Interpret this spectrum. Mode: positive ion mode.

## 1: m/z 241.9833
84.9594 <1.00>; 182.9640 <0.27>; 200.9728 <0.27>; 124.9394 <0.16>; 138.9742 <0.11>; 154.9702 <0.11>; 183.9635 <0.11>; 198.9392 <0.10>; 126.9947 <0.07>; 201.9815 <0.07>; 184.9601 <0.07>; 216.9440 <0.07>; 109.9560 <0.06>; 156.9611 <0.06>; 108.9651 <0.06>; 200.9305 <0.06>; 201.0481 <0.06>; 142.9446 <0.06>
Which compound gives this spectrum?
Likely inorganic or metal-containing ion. tR 0.7 min.

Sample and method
Organism or sample type: Eremophila complanata
Mass spectrometer: micrOTOF-Q II
Sample metadata: phylogenetic clade: h14; material: leaf extract; setting: eremean
Data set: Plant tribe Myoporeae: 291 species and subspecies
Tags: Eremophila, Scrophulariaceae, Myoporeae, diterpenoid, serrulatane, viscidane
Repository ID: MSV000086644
